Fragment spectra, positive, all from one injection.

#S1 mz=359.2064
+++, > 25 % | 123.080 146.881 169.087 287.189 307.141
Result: Tentative composition C18H31O7+. This ion alone may not settle the call. Some main peaks are unassigned, so the spectrum may be mixed. The spectrum may be mixed. Elutes at 0.2 min. Collision energy 30.

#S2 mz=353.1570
+++, > 25 % | 88.052 123.081 [C8H11O+] 161.005 [C3H6NaO6+] 353.156 [C16H26NaO7+ (precursor)]
Result: Tentative composition C16H26NaO7+. This ion alone may not settle the call. The spectrum may be mixed. Elutes at 0.2 min. Collision energy 30.

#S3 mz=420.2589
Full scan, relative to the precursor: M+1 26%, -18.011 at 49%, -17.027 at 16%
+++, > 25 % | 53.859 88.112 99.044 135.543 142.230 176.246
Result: Tentative composition C20H38NO8+. A better scan would help confirm this. Some main peaks are unassigned, so the spectrum may be mixed. Elutes at 0.2 min. Collision energy 30.

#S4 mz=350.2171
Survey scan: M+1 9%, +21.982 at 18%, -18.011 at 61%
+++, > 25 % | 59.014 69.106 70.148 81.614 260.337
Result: Tentative composition C16H32NO7+. A better scan would help confirm this. Some main peaks are unassigned, so the spectrum may be mixed. Elutes at 0.2 min. Collision energy 30.

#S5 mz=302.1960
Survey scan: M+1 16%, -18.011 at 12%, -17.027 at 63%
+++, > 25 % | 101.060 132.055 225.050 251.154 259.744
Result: Tentative composition C15H28NO5+. A better scan would help confirm this. Elutes at 0.2 min. Collision energy 30.

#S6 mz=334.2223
+++, > 25 % | 57.034 [C3H5O+] 97.065 [C6H9O+] 101.060 [C5H9O2+] 111.080 [C7H11O+] 113.060 [C6H9O2+] 115.075 [C6H11O2+] 131.070 [C6H11O3+] 169.086 [C9H13O3+] 310.919
++, 5–25 % | 81.070 [C6H9+] 83.049 [C5H7O+] 95.086 [C7H11+] 171.138 [C10H19O2+]
Result: C16H32NO6+; most likely C16H28O6 as [M+NH4]+. No structure assigned. The spectrum may be mixed. Elutes at 0.3 min. Collision energy 30.

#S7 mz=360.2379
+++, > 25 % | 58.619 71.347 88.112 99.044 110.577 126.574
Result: Tentative composition C18H34NO6+. A better scan would help confirm this. Some main peaks are unassigned, so the spectrum may be mixed. The spectrum may be mixed. Elutes at 0.3 min. Collision energy 30.

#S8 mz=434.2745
+++, > 25 % | 59.060 88.112 [C5H14N+] 97.065 [C6H9O+] 123.080 [C8H11O+] 184.831 232.913 233.145
Result: Tentative composition C21H40NO8+. A better scan would help confirm this. The spectrum may be mixed. Elutes at 0.3 min. Collision energy 30.

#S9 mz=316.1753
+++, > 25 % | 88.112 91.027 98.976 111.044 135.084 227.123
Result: Tentative composition C15H26NO6+. A better scan would help confirm this. The spectrum may be mixed. Elutes at 0.3 min. Collision energy 30.

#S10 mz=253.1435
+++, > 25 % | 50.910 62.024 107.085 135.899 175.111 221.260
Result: Composition C14H21O4+; not identified further. A better scan would help confirm this. Some main peaks are unassigned, so the spectrum may be mixed. The spectrum may be mixed. Elutes at 0.3 min. Collision energy 30.

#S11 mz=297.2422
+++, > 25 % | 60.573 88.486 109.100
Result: Composition C18H33O3+; not identified further. A better scan would help confirm this. The spectrum may be mixed. Elutes at 0.3 min. Collision energy 30.

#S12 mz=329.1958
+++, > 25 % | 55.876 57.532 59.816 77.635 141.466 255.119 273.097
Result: Tentative composition C17H29O6+. This ion alone may not settle the call. Some main peaks are unassigned, so the spectrum may be mixed. The spectrum may be mixed. Elutes at 0.3 min. Collision energy 30.

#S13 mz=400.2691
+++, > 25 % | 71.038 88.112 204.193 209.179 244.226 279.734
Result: Tentative composition C21H38NO6+. A better scan would help confirm this. The spectrum may be mixed. Elutes at 0.3 min. Collision energy 30.

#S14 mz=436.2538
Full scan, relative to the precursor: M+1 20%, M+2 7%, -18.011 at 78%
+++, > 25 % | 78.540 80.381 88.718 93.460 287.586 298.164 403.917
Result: Composition C20H38NO9+; not identified further. A better scan would help confirm this. Some main peaks are unassigned, so the spectrum may be mixed. Elutes at 0.3 min. Collision energy 30.

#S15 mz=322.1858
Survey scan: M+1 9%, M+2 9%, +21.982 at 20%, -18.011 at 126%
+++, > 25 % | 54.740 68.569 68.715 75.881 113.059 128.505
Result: Composition C14H28NO7+; not identified further. This ion alone may not settle the call. Some main peaks are unassigned, so the spectrum may be mixed. Elutes at 0.3 min. Collision energy 30.

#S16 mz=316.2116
+++, > 25 % | 88.112 [C5H14N+] 89.058 111.044 [C6H7O2+] 211.138 215.058
Result: Tentative composition C16H30NO5+. The spectrum may be mixed. Elutes at 0.3 min. Collision energy 30.

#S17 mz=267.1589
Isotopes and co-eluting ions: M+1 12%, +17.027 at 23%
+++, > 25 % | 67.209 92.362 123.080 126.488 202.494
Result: Composition C15H23O4+; not identified further. A better scan would help confirm this. Some main peaks are unassigned, so the spectrum may be mixed. Elutes at 0.3 min. Collision energy 30.

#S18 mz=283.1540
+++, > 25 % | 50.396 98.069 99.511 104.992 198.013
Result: Tentative composition C15H23O5+. This ion alone may not settle the call. Some main peaks are unassigned, so the spectrum may be mixed. The spectrum may be mixed. Elutes at 0.3 min. Collision energy 30.

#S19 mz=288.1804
+++, > 25 % | 88.076 [C4H10NO+] 106.086 [C4H12NO2+] 113.060 [C6H9O2+] 159.918 227.202 253.109
++, 5–25 % | 53.074 225.147
Result: Composition C14H26NO5+; not identified further. A better scan would help confirm this. The spectrum may be mixed. Elutes at 0.3 min. Collision energy 30.

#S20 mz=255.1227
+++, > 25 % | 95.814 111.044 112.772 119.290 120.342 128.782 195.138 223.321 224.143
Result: Tentative composition C13H19O5+. A better scan would help confirm this. Some main peaks are unassigned, so the spectrum may be mixed. The spectrum may be mixed. Elutes at 0.3 min. Collision energy 30.

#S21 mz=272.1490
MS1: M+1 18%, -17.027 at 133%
+++, > 25 % | 111.044 [C6H7O2+] 167.107 [C10H15O2+] 209.118 [C12H17O3+ loss of CH5NO2] 255.123 [C13H19O5+ loss of NH3]
++, 5–25 % | 53.905 85.902 237.115
Result: Tentative composition C13H22NO5+. Elutes at 0.3 min. Collision energy 30.

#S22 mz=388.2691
+++, > 25 % | 88.112 [C5H14N+] 123.080 [C8H11O+]
++, 5–25 % | 91.566 131.465 258.620
Result: Tentative composition C20H38NO6+. A better scan would help confirm this. The spectrum may be mixed. Elutes at 0.3 min. Collision energy 30.

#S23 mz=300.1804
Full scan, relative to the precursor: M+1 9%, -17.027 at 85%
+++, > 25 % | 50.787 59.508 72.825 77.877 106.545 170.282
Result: Tentative composition C15H26NO5+. A better scan would help confirm this. Some main peaks are unassigned, so the spectrum may be mixed. Elutes at 0.3 min. Collision energy 30.

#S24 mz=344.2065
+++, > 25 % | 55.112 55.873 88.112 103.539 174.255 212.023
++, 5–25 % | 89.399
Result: Tentative composition C17H30NO6+. A better scan would help confirm this. Some main peaks are unassigned, so the spectrum may be mixed. The spectrum may be mixed. Elutes at 0.3 min. Collision energy 30.

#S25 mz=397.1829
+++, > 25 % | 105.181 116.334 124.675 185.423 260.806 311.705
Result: Tentative composition C18H30NaO8+. This ion alone may not settle the call. Some main peaks are unassigned, so the spectrum may be mixed. The spectrum may be mixed. Elutes at 0.3 min. Collision energy 30.

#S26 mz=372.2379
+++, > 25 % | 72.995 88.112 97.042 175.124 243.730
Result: Tentative composition C19H34NO6+. This ion alone may not settle the call. Some main peaks are unassigned, so the spectrum may be mixed. The spectrum may be mixed. Elutes at 0.3 min. Collision energy 30.

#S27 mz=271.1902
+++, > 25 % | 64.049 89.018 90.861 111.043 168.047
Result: Tentative composition C15H27O4+. A better scan would help confirm this. Some main peaks are unassigned, so the spectrum may be mixed. The spectrum may be mixed. Elutes at 0.3 min. Collision energy 30.

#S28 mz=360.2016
+++, > 25 % | 88.112 [C5H14N+] 97.065 [C6H9O+] 99.044 [C5H7O2+] 113.060 [C6H9O2+] 123.080 [C8H11O+]
++, 5–25 % | 59.060 60.081 [C3H10N+] 74.096 [C4H12N+] 101.059 [C5H9O2+] 109.064 [C7H9O+] 109.101 [C8H13+] 115.075 [C6H11O2+] 137.096 [C9H13O+] 169.086 [C9H13O3+]
Result: Tentative composition C17H30NO7+. A better scan would help confirm this. The spectrum may be mixed. Elutes at 0.3 min. Collision energy 30.

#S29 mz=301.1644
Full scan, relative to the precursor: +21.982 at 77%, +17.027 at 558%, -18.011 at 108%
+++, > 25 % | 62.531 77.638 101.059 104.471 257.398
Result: Tentative composition C15H25O6+. A better scan would help confirm this. Some main peaks are unassigned, so the spectrum may be mixed. Elutes at 0.3 min. Collision energy 30.

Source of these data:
Acquired on: Thermo Orbitrap ID-X Tribrid
Study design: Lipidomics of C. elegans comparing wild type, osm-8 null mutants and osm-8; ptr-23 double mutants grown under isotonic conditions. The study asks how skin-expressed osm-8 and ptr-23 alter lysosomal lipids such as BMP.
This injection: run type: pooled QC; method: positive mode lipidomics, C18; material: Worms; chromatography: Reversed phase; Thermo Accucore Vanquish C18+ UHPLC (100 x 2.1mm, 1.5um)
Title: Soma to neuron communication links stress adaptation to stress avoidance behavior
